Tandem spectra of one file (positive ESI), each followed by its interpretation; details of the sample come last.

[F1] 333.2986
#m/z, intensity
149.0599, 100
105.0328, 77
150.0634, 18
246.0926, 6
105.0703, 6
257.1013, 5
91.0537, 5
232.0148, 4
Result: Best ion formula, uncertain: C19H41O4+. This scan alone may not settle the call. Observed at 7.7 min.

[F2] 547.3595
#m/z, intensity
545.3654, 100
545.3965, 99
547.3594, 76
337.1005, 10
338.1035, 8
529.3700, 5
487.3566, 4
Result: Best ion formula, uncertain: C27H56KO8+. Another ion of the same compound would help confirm this. Some main peaks are unassigned, so the spectrum may be mixed. Observed at 7.7 min.

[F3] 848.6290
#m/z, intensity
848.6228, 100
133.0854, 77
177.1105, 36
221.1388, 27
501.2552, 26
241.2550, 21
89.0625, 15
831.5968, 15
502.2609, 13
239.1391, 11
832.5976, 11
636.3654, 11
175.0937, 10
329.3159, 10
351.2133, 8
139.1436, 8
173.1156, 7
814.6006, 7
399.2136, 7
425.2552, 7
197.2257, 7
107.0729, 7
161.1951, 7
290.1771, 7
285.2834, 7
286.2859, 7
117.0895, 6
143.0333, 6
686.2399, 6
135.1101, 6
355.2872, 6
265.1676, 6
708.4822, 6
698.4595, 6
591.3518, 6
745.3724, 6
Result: Best ion formula, uncertain: C42H90NO15+. Observed at 7.7 min.

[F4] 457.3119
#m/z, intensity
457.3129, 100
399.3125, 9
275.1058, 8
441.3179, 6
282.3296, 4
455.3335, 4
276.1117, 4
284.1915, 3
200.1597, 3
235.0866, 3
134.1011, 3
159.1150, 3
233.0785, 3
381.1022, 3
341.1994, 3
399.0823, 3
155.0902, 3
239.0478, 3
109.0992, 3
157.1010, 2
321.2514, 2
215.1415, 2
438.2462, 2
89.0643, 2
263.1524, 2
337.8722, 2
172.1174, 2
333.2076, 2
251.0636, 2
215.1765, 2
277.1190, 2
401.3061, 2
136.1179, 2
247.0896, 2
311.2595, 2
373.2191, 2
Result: Low-mass fragments fit 157.1010 C12H13+. Observed at 7.7 min.

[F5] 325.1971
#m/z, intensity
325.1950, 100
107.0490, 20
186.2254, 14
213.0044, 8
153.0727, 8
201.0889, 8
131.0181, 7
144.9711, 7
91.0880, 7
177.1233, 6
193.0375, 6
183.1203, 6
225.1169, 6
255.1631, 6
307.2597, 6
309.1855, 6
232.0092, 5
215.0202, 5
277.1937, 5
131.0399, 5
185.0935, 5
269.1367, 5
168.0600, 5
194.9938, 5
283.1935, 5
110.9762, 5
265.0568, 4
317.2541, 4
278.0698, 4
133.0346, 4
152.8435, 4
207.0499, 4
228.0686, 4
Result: Losses from the precursor: CH4S to 277.1937. Low-mass fragments fit 107.0490 C7H7O+. Observed at 7.7 min.

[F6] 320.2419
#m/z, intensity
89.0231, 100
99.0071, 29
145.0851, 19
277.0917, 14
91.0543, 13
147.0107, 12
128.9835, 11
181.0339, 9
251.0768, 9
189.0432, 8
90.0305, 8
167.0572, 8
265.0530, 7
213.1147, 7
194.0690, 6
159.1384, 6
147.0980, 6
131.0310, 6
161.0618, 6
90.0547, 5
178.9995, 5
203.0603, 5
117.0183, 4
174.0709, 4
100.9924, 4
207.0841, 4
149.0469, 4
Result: Best ion formula, uncertain: C16H34NO5+. Confidence 0.57. Observed at 7.8 min.
Annotated peaks: 159.1384 C9H19O2+; 145.0851 C7H13O3+; 117.0183 C4H5O4+; 99.0071 C4H3O3+; 91.0543 C7H7+; 90.0547 C3H8NO2+; 89.0231 C3H5O3+

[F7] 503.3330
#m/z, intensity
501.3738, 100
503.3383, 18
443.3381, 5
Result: Best ion formula, uncertain: C25H52KO7+. Another ion of the same compound would help confirm this. Some main peaks are unassigned, so the spectrum may be mixed. Observed at 7.9 min.

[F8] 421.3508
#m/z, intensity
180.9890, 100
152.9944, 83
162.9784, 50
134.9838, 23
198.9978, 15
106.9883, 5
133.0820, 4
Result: Best ion formula, uncertain: C23H49O6+. Another ion of the same compound would help confirm this. Some main peaks are unassigned, so the spectrum may be mixed. Observed at 7.9 min.

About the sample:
Organism or sample type: Homo sapiens
Acquired on: maXis
Study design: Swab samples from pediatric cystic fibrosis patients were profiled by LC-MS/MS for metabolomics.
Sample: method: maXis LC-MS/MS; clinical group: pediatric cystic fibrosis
Study: Pediatric CF samples
Repository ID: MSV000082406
